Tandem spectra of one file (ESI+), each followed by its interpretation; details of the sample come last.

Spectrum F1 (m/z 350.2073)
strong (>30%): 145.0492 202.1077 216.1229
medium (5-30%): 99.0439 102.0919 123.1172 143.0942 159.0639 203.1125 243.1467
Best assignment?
C18H28N3O4+; most likely C18H27N3O4 as [M+H]+. No structure assigned. A better scan would help confirm this. Confidence 0.85. Elutes at 3.7 min.
Fragment ions: 216.1229: C10H18NO4+; 202.1077: C9H16NO4+; 145.0492: C6H9O4+; 123.1172: C9H15+; 102.0919: C5H12NO+; 99.0439: C5H7O2+
Candidates for C18H27N3O4 [M+H]+, with the chance of each: Leu-Ala-Phe, CC(C)CC(N)C(=O)NC(C)C(=O)NC(Cc1ccccc1)C(=O)O 0.05; Ile-Ala-Phe, CCC(C)C(N)C(=O)NC(C)C(=O)NC(Cc1ccccc1)C(=O)O 0.05; other 0.90

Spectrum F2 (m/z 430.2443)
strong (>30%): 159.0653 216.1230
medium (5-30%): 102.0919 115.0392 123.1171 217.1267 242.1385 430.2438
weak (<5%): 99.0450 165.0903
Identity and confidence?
[M+H]+ of C21H35NO8, probably COC(=O)CCC(=O)OCCN1C(C)(C)CC(OC(=O)CCC(=O)OC)CC1(C)C. Likely class: Carboxylic acids and derivatives. Confidence 0.78. Elutes at 3.9 min.
Fragment ions: 430.2438: C21H36NO8+ precursor; 242.1385: C12H20NO4+; 216.1230: C10H18NO4+; 165.0903: C10H13O2+; 159.0653: C7H11O4+ (piece *CCOC(=O)CCC(=O)OC); 123.1171: C9H15+; 115.0392: C5H7O3+ (piece *C(=O)CCC(=O)OC); 102.0919: C5H12NO+
Candidates for C21H35NO8 [M+H]+, with the chance of each: COC(=O)CCC(=O)OCCN1C(C)(C)CC(OC(=O)CCC(=O)OC)CC1(C)C 0.78; other 0.22

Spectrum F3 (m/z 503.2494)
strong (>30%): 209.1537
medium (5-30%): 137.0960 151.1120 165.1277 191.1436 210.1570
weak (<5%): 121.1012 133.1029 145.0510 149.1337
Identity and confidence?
[M+H]+ of C24H38O11; a weak lead is CC1=C(C=CC(C)OC2OC(COC3OCC(O)C(O)C3O)C(O)C(O)C2O)C(C)(C)CC(=O)C1 or something close to it. Likely class: Fatty Acyls. Confidence 0.51. Elutes at 3.9 min.
Fragment ions: 209.1537: C13H21O2+; 191.1436: C13H19O+; 165.1277: C11H17O+; 151.1120: C10H15O+; 137.0960: C9H13O+
Candidates for C24H38O11 [M+H]+, with the chance of each: CC1=C(C=CC(C)OC2OC(COC3OCC(O)C(O)C3O)C(O)C(O)C2O)C(C)(C)CC(=O)C1 0.25; CC1=CC(=O)CC(C)(C)C1C=CC(C)OC1OC(COC2OC(CO)C(O)C2O)C(O)C(O)C1O 0.07; CC1=C(C=CC(C)OC2OC(CO)C(O)C(O)C2OC2OCC(O)(CO)C2O)C(C)(C)CC(=O)C1 0.05; 3-Oxo-alpha-ionol 9-[apiosyl-(1->6)-glucoside], CC1=CC(=O)CC(C)(C)C1C=CC(C)OC1OC(COC2OCC(O)(CO)C2O)C(O)C(O)C1O 0.03; other 0.60

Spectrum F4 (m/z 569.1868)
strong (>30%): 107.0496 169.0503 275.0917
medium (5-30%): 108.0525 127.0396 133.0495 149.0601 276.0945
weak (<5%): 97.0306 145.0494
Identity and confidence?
C26H33O14+; most likely C26H32O14 as [M+H]+. No structure assigned. Confidence 1.00. Elutes at 4.0 min.
Fragment ions: 275.0917: C15H15O5+; 169.0503: C8H9O4+; 149.0601: C9H9O2+; 145.0494: C6H9O4+; 133.0495: C5H9O4+; 127.0396: C6H7O3+; 107.0496: C7H7O+
Candidates for C26H32O14 [M+H]+, with the chance of each: O=C(CCc1ccc(O)cc1)c1c(O)cc(O)cc1OC1OC(COC2OCC(O)C(O)C2O)C(O)C(O)C1O 0.30; Phloretin xylosyl-galactoside, O=C(CCc1ccc(O)cc1)c1c(O)cc(O)cc1OC1OC(CO)C(O)C(O)C1OC1OC(CO)C(O)C1O 0.04; other 0.66

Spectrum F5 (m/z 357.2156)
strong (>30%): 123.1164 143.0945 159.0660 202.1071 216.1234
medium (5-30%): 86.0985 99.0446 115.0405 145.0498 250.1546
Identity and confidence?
Likely magnesium adduct ion: MgC17H34N2O2Cl+. Confidence 0.51. Elutes at 4.0 min.

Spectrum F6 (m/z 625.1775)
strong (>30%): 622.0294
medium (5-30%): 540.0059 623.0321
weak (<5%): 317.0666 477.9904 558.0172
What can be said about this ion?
Composition C28H33O16+; not identified further. Some main peaks are unassigned, so the spectrum may be mixed. Elutes at 4.0 min.

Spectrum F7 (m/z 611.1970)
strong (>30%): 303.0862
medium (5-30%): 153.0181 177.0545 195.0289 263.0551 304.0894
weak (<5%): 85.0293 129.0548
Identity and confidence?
[M+H]+ of C28H34O15; a weak lead is Hesperidin, COc1ccc(C2CC(=O)c3c(O)cc(OC4OC(COC5OC(C)C(O)C(O)C5O)C(O)C(O)C4O)cc3O2)cc1O or something close to it. Confidence 0.52. Elutes at 4.0 min.
Fragment ions: 303.0862: C16H15O6+; 263.0551: C13H11O6+; 195.0289: C9H7O5+; 177.0545: C10H9O3+; 153.0181: C7H5O4+; 129.0548: C6H9O3+
Candidates for C28H34O15 [M+H]+, with the chance of each: Hesperidin, COc1ccc(C2CC(=O)c3c(O)cc(OC4OC(COC5OC(C)C(O)C(O)C5O)C(O)C(O)C4O)cc3O2)cc1O 0.52; Neohesperidin, COc1ccc(C2CC(=O)c3c(O)cc(OC4OC(CO)C(O)C(O)C4OC4OC(C)C(O)C(O)C4O)cc3O2)cc1O 0.15; other 0.33

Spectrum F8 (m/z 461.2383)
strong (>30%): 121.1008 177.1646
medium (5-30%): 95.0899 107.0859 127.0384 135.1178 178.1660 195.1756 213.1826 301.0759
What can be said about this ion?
Best ion formula, uncertain: C22H37O10+. Confidence 0.72. Elutes at 4.2 min.
Fragment ions: 177.1646: C13H21+; 135.1178: C10H15+; 127.0384: C6H7O3+; 121.1008: C9H13+; 107.0859: C8H11+

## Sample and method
Source given for the study: food metagenome
MS platform: maXis
Material: Beet cold pressed (carrot, apple, ginger, lemon too)
Method: dilution 1x
Study: GFOP - subsets - Qemistree
MassIVE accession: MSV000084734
